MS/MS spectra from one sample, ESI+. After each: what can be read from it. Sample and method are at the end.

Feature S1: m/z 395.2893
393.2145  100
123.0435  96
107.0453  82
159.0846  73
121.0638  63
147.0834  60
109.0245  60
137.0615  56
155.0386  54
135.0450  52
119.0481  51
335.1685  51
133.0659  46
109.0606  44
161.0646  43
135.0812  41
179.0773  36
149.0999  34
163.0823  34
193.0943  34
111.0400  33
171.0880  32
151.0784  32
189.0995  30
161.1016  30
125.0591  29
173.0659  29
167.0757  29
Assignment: Small ions: 171.0880 C6H11N4O2+. No formula scored well. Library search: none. tR 3.1 min.

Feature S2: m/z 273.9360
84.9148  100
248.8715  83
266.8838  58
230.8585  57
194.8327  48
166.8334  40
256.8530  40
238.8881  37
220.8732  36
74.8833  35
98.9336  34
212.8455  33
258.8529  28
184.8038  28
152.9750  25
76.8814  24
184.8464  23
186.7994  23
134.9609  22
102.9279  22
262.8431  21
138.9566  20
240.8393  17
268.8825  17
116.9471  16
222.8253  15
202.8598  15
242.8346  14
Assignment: Likely inorganic or metal-containing ion. tR 0.3 min.

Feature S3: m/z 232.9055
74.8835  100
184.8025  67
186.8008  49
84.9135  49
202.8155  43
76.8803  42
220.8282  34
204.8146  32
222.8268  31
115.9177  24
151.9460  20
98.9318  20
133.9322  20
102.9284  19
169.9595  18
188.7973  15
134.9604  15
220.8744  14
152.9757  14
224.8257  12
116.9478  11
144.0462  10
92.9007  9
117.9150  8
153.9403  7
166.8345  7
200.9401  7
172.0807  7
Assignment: Likely inorganic or metal-containing ion. tR 0.2 min.

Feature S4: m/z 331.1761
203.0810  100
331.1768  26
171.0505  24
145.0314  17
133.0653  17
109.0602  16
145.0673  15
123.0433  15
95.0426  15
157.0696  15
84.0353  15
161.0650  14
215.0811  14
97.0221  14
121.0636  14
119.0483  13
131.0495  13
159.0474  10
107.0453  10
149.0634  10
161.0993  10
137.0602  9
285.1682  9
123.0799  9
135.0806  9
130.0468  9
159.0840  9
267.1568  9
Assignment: Small ions: 137.0602 C8H9O2+, 135.0806 C9H11O+. No formula scored well. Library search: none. tR 3.0 min.

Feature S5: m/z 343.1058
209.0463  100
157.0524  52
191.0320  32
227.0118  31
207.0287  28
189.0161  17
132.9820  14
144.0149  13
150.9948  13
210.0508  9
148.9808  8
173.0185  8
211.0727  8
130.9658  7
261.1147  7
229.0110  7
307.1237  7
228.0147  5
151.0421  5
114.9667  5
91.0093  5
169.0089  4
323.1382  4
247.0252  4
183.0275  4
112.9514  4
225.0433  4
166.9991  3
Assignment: Likely metal adduct ion. tR 0.8 min.

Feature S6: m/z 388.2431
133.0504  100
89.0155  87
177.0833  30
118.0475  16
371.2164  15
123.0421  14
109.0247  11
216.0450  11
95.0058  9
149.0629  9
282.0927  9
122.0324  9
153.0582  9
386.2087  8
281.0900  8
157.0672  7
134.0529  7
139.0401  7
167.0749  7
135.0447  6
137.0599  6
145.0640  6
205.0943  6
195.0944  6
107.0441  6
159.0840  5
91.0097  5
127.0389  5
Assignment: Mass differences fit NH3 to 371.2164. Small ions: 137.0599 C8H9O2+, 133.0504 C6H5N4+, 127.0389 C6H7O3+. No formula scored well. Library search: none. tR 2.3 min.

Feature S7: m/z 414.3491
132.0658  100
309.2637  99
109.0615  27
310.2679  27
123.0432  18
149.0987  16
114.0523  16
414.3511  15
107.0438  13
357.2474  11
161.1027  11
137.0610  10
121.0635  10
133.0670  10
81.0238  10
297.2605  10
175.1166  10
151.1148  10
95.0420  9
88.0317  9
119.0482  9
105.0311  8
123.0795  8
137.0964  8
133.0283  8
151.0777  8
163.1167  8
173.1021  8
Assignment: Small ions: 137.0964 C9H13O+, 132.0658 C5H10NO3+. No formula scored well. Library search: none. tR 3.4 min.

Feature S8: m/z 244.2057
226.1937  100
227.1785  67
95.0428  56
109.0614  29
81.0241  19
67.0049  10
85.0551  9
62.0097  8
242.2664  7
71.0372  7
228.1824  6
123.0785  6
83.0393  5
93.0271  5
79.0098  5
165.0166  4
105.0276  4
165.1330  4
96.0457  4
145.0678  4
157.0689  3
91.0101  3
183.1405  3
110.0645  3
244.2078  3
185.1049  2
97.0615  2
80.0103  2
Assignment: Mass differences fit NH3 to 227.1785, H2O to 226.1937. No formula scored well. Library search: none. tR 3.3 min.

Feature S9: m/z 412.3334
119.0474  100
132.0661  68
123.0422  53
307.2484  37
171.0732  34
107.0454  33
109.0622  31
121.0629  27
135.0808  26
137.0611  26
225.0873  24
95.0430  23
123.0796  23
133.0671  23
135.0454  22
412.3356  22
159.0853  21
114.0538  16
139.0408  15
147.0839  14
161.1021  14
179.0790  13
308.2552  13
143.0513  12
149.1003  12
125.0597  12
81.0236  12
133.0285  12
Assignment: Small ions: 135.0808 C9H11O+, 125.0597 C7H9O2+. No formula scored well. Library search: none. tR 3.3 min.

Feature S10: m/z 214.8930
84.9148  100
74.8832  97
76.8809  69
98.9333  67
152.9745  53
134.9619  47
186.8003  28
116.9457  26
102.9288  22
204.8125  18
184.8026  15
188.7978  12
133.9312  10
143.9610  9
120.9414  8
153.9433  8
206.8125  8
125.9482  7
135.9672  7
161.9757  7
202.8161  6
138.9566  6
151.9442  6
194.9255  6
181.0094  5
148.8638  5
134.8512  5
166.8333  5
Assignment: Likely inorganic or metal-containing ion. tR 0.2 min.

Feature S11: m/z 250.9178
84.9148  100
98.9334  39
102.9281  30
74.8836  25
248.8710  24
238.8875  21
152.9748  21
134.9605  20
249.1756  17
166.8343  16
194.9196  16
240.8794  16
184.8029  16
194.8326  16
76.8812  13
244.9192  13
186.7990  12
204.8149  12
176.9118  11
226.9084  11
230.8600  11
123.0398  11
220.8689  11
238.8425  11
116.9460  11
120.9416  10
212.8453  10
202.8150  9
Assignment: Likely inorganic or metal-containing ion. tR 0.2 min.

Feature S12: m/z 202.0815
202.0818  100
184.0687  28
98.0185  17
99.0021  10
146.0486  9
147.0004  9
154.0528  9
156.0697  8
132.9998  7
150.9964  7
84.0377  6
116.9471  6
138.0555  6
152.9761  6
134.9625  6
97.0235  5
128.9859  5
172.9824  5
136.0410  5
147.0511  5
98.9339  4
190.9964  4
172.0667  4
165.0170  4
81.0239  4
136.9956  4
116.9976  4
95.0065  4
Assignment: No formula scored well. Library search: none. tR 0.5 min.

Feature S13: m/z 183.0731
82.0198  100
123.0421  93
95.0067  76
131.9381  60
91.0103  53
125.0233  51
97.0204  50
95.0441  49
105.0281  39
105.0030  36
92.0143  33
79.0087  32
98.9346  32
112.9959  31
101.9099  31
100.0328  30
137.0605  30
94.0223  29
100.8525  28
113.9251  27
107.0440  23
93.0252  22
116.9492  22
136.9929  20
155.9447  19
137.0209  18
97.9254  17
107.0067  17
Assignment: No formula scored well. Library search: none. tR 0.6 min.

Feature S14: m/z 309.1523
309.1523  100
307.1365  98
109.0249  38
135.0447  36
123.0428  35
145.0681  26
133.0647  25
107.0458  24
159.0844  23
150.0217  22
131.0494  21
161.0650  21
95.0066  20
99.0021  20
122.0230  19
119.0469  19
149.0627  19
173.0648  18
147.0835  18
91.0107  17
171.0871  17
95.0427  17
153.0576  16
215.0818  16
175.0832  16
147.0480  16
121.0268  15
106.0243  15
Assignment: Small ions: 171.0871 C6H11N4O2+. No formula scored well. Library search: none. tR 2.6 min.

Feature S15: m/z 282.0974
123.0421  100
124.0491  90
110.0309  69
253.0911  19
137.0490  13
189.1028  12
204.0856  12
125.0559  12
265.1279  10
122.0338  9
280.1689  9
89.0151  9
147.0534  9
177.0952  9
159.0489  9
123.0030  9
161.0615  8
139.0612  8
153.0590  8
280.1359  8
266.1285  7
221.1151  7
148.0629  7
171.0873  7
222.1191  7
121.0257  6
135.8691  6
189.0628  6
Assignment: Small ions: 171.0873 C6H11N4O2+, 139.0612 C5H7N4O+. No formula scored well. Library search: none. tR 1.5 min.

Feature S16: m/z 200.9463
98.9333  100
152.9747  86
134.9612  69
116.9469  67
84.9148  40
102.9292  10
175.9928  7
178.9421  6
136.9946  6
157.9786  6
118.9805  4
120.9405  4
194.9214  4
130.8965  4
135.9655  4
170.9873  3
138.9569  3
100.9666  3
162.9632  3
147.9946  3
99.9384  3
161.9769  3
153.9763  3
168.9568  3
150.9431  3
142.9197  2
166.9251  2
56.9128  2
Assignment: Likely inorganic or metal-containing ion. tR 0.2 min.

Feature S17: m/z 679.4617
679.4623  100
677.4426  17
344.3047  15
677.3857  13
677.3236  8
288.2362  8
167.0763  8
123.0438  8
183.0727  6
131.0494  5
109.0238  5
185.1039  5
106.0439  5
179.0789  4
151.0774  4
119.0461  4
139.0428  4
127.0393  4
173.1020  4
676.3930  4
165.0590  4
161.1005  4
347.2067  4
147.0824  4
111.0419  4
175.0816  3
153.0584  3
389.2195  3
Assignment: Small ions: 127.0393 C6H7O3+, 123.0438 C7H7O2+. No formula scored well. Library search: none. tR 3.3 min.

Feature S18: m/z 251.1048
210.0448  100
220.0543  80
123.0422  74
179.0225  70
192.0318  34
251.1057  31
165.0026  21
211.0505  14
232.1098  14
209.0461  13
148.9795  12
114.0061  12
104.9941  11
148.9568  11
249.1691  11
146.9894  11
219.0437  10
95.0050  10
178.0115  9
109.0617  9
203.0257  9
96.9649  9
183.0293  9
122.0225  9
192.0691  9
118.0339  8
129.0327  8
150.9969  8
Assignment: Mass differences fit C3H9N to 192.0318. No formula scored well. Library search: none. tR 0.8 min.

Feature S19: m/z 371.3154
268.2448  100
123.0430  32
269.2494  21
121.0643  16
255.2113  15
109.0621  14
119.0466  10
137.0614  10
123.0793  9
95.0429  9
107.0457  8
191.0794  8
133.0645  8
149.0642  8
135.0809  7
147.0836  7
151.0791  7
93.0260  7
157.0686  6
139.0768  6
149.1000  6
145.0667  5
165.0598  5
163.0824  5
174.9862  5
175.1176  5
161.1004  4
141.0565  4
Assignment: Small ions: 135.0809 C9H11O+, 121.0643 C8H9O+. No formula scored well. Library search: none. tR 3.2 min.

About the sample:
Species: Pseudo-nitzschia multistriata
Instrument: impact HD
Sample: extract: methanol; C18 solid phase extraction; material: culture supernatant (exometabolome)
Project: Pseudo-nitzschia multistriata
